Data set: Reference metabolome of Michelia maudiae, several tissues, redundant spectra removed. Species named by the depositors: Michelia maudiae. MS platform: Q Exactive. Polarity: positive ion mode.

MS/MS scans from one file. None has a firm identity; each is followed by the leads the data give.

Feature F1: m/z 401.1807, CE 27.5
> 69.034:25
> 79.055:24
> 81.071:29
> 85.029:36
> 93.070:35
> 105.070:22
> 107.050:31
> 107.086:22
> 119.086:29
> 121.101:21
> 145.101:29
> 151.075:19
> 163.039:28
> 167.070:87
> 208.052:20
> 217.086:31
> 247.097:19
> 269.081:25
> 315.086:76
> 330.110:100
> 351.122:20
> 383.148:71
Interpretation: Ion formula probably C19H29O9+. Confidence 0.63.
Fragment ions: 69.034 C4H5O+ | 79.055 C6H7+ | 81.071 C6H9+ | 85.029 C4H5O2+ | 93.070 C7H9+ | 105.070 C8H9+ | 107.050 C7H7O+ | 107.086 C8H11+ | 119.086 C9H11+ | 121.101 C9H13+ | 145.101 C11H13+ | 151.075 C9H11O2+ | 163.039 C9H7O3+ | 167.070 C9H11O3+ | 208.052 C14H8O2+• | 217.086 C13H13O3+ (C6H16O6 lost) | 269.081 C16H13O4+ (C3H16O5 lost)

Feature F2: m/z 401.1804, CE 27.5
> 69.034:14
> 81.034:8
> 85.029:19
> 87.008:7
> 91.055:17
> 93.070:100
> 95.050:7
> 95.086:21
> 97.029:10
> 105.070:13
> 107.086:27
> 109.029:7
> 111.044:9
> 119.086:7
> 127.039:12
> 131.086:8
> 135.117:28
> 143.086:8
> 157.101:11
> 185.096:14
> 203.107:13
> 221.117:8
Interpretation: Likely formula C19H28O9 ([M+H]+, ion C19H29O9+). Confidence 0.87.
Fragment ions: 69.034 C4H5O+ | 81.034 C5H5O+ | 85.029 C4H5O2+ | 87.008 C3H3O3+ | 91.055 C7H7+ | 93.070 C7H9+ | 95.050 C6H7O+ | 95.086 C7H11+ | 97.029 C5H5O2+ | 105.070 C8H9+ | 107.086 C8H11+ | 109.029 C6H5O2+ | 111.044 C6H7O2+ | 119.086 C9H11+ | 127.039 C6H7O3+ | 131.086 C10H11+ | 135.117 C10H15+ | 143.086 C11H11+ | 157.101 C12H13+ | 185.096 C13H13O+ | 203.107 C13H15O2+ (C6H14O7 lost) | 221.117 C13H17O3+ (C6H12O6 lost)

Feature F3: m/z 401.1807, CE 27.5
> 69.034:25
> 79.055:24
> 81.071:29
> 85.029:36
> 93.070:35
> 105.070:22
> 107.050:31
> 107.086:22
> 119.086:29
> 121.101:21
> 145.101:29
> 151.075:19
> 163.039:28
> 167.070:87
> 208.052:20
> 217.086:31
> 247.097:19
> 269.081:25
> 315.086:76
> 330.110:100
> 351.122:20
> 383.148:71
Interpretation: Ion formula probably C19H29O9+. Confidence 0.63.
Fragment ions: 69.034 C4H5O+ | 79.055 C6H7+ | 81.071 C6H9+ | 85.029 C4H5O2+ | 93.070 C7H9+ | 105.070 C8H9+ | 107.050 C7H7O+ | 107.086 C8H11+ | 119.086 C9H11+ | 121.101 C9H13+ | 145.101 C11H13+ | 151.075 C9H11O2+ | 163.039 C9H7O3+ | 167.070 C9H11O3+ | 208.052 C14H8O2+• | 217.086 C13H13O3+ (C6H16O6 lost) | 269.081 C16H13O4+ (C3H16O5 lost)

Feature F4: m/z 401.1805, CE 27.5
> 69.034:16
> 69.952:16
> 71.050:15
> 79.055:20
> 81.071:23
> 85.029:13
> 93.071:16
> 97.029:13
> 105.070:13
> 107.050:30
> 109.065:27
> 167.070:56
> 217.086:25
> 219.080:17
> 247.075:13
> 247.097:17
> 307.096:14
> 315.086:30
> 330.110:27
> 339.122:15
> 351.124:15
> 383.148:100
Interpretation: Ion formula probably C19H29O9+. Confidence 0.63.
Fragment ions: 69.034 C4H5O+ | 71.050 C4H7O+ | 79.055 C6H7+ | 81.071 C6H9+ | 85.029 C4H5O2+ | 93.071 C7H9+ | 97.029 C5H5O2+ | 105.070 C8H9+ | 107.050 C7H7O+ | 109.065 C7H9O+ | 167.070 C9H11O3+ | 217.086 C13H13O3+ (C6H16O6 lost) | 219.080 C16H11O+ (C3H18O8 lost)

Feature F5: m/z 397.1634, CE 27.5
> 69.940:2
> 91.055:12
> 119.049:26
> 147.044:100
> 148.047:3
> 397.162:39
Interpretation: Small ions: 91.055 C7H7+. Formula candidates: C23H25O6+, score 0.32.

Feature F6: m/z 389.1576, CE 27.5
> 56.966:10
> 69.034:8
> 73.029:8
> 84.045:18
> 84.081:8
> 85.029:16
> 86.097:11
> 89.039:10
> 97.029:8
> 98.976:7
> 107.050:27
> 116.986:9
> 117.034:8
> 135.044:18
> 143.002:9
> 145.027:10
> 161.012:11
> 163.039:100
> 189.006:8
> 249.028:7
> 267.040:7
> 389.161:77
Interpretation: Small ions: 107.050 C7H7O+, 97.029 C5H5O2+, 89.039 C7H5+, 86.097 C5H12N+, 85.029 C4H5O2+.

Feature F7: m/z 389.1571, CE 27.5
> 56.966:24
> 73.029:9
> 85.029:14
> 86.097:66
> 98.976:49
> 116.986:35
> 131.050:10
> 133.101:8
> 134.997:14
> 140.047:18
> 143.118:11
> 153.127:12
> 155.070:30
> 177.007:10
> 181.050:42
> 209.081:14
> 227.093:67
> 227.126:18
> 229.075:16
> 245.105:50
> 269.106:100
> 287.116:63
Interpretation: Small ions: 155.070 C8H11O3+, 143.118 C7H15N2O+, 133.101 C10H13+, 86.097 C5H12N+, 85.029 C4H5O2+.

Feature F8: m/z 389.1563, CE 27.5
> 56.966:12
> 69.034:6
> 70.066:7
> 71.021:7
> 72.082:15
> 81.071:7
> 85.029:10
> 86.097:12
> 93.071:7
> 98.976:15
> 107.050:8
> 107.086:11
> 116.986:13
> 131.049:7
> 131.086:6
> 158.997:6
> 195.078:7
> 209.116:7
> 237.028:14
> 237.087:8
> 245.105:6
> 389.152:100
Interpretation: Small ions: 131.086 C10H11+, 107.086 C8H11+, 107.050 C7H7O+, 93.071 C7H9+, 86.097 C5H12N+, 85.029 C4H5O2+, 81.071 C6H9+.

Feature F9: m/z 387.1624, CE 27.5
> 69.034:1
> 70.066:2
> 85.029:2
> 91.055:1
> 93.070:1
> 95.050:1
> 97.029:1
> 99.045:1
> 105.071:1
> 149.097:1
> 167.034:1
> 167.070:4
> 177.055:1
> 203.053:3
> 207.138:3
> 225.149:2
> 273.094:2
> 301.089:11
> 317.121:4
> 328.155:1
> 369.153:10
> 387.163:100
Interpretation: Neutral losses: H2O to 369.153. Small ions: 149.097 C10H13O+, 105.071 C8H9+, 99.045 C5H7O2+, 97.029 C5H5O2+, 95.050 C6H7O+, 93.070 C7H9+, 91.055 C7H7+, 85.029 C4H5O2+.

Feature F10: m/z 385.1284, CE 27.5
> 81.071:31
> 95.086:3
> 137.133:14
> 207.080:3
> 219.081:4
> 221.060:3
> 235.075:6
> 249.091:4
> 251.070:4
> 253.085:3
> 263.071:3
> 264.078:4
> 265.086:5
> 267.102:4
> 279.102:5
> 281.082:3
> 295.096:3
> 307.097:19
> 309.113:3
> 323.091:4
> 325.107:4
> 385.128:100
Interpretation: Likely formula C21H20O7 ([M+H]+, ion C21H21O7+). Confidence 0.83.
Structure candidates for C21H20O7 [M+H]+, most likely first: COc1cc(-c2c3c(cc4c2OCO4)CC2COC(=O)C2C3)cc(OC)c1O 0.11 | COc1cc2c(c(OC)c1O)-c1cc3c(cc1CC1COC(=O)C1C2)OCO3 0.11 | other 0.78
Fragment ions: 81.071 C6H9+ | 95.086 C7H11+ | 207.080 C15H11O+ (C6H10O6 lost) | 219.081 C16H11O+ (C5H10O6 lost) | 221.060 C15H9O2+ (C6H12O5 lost) | 235.075 C16H11O2+ (C5H10O5 lost) | 249.091 C17H13O2+ (C4H8O5 lost) | 251.070 C16H11O3+ (C5H10O4 lost) | 253.085 C16H13O3+ (C5H8O4 lost) | 263.071 C17H11O3+ (C4H10O4 lost) | 264.078 C17H12O3+• | 265.086 C17H13O3+ (C4H8O4 lost) | 267.102 C17H15O3+ (C4H6O4 lost) | 279.102 C18H15O3+ (C3H6O4 lost) | 281.082 C17H13O4+ (C4H8O3 lost) | 307.097 C19H15O4+ (C2H6O3 lost) | 309.113 C19H17O4+ (C2H4O3 lost) | 325.107 C19H17O5+ (C2H4O2 lost) | 385.128 precursor

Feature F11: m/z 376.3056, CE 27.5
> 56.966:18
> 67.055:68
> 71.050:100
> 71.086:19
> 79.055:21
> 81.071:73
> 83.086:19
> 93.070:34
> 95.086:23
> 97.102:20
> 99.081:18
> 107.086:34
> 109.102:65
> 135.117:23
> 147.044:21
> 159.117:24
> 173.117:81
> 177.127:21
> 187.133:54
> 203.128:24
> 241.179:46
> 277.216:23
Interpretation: Likely formula C20H38O5 ([M+NH4]+, ion C20H42NO5+). Confidence 0.89.
Fragment ions: 67.055 C5H7+ | 71.050 C4H7O+ | 71.086 C5H11+ | 79.055 C6H7+ | 81.071 C6H9+ | 83.086 C6H11+ | 93.070 C7H9+ | 95.086 C7H11+ | 97.102 C7H13+ | 99.081 C6H11O+ | 107.086 C8H11+ | 109.102 C8H13+ | 135.117 C10H15+ | 159.117 C12H15+ | 173.117 C9H17O3+ | 177.127 C12H17O+ (C8H25NO4 lost) | 187.133 C10H19O3+ (C10H23NO2 lost) | 203.128 C10H19O4+ (C10H23NO lost) | 277.216 C18H29O2+ (C2H13NO3 lost)

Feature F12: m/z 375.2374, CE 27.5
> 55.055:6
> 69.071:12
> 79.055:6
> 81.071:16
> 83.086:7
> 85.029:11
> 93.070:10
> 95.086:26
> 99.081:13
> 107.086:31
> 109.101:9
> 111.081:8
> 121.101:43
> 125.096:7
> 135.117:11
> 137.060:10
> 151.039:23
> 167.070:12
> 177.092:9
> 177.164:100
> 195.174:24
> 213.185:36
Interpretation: [M+H]+ of C19H34O7; a weak lead is Tsangane L 3-glucoside, CC1=C(CCC(C)O)C(C)(C)CC(OC2OC(CO)C(O)C(O)C2O)C1 or something close to it. Confidence 0.62.
Structure candidates for C19H34O7 [M+H]+, most likely first: Tsangane L 3-glucoside, CC1=C(CCC(C)O)C(C)(C)CC(OC2OC(CO)C(O)C(O)C2O)C1 0.32 | CC1=C(CCC(C)OC2OC(CO)C(O)C(O)C2O)C(C)(C)CC(O)C1 0.12 | other 0.56
Fragment ions: 55.055 C4H7+ | 69.071 C5H9+ | 79.055 C6H7+ | 81.071 C6H9+ | 83.086 C6H11+ | 85.029 C4H5O2+ | 93.070 C7H9+ | 95.086 C7H11+ | 99.081 C6H11O+ | 107.086 C8H11+ | 109.101 C8H13+ | 111.081 C7H11O+ | 121.101 C9H13+ | 125.096 C8H13O+ | 135.117 C10H15+ | 137.060 C8H9O2+ | 151.039 C8H7O3+ | 167.070 C9H11O3+ | 177.092 C11H13O2+ (C8H22O5 lost) | 177.164 C13H21+ (C6H14O7 lost) | 195.174 C13H23O+ (C6H12O6 lost) | 213.185 C13H25O2+ (C6H10O5 lost)

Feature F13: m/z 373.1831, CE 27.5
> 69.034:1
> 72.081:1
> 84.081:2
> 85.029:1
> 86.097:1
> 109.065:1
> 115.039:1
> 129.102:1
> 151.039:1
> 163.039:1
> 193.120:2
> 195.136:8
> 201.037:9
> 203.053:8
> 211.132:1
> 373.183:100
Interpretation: Neutral losses: C6H12O6 to 193.120. Small ions: 129.102 C6H13N2O+, 115.039 C5H7O3+, 109.065 C7H9O+, 86.097 C5H12N+, 85.029 C4H5O2+, 84.081 C5H10N+, 72.081 C4H10N+, 69.034 C4H5O+.

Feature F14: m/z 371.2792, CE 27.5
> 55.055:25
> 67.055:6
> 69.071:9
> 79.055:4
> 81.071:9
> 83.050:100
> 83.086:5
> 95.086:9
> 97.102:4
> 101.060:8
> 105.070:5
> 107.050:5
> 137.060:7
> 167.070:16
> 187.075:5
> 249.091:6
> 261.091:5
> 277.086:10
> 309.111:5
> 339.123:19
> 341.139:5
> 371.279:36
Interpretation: Likely formula C21H38O5 ([M+H]+, ion C21H39O5+). Confidence 0.82.
Structure candidates for C21H38O5 [M+H]+, most likely first: 1,4r-diacetoxy-2r-hydroxy-n-heptadeca-16-ene, C=CCCCCCCCCCCCC(CC(O)COC(C)=O)OC(C)=O 0.08 | other 0.92
Fragment ions: 55.055 C4H7+ | 67.055 C5H7+ | 69.071 C5H9+ | 79.055 C6H7+ | 81.071 C6H9+ | 83.050 C5H7O+ | 83.086 C6H11+ | 95.086 C7H11+ | 97.102 C7H13+ | 101.060 C5H9O2+ | 105.070 C8H9+ | 107.050 C7H7O+ | 137.060 C8H9O2+ | 167.070 C9H11O3+ | 371.279 precursor

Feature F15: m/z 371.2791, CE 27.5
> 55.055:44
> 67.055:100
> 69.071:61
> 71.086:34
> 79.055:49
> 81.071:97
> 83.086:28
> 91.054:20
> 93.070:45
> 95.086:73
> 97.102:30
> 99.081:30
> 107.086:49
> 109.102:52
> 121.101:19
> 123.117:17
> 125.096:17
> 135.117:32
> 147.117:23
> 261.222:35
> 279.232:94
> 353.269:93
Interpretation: Likely formula C21H38O5 ([M+H]+, ion C21H39O5+). Confidence 0.71.
Fragment ions: 55.055 C4H7+ | 67.055 C5H7+ | 69.071 C5H9+ | 71.086 C5H11+ | 79.055 C6H7+ | 81.071 C6H9+ | 83.086 C6H11+ | 91.054 C7H7+ | 93.070 C7H9+ | 95.086 C7H11+ | 97.102 C7H13+ | 99.081 C6H11O+ | 107.086 C8H11+ | 109.102 C8H13+ | 121.101 C9H13+ | 123.117 C9H15+ | 125.096 C8H13O+ | 135.117 C10H15+ | 147.117 C11H15+ | 261.222 C18H29O+ (C3H10O4 lost) | 279.232 C18H31O2+ (C3H8O3 lost) | 353.269 C21H37O4+ (H2O lost)
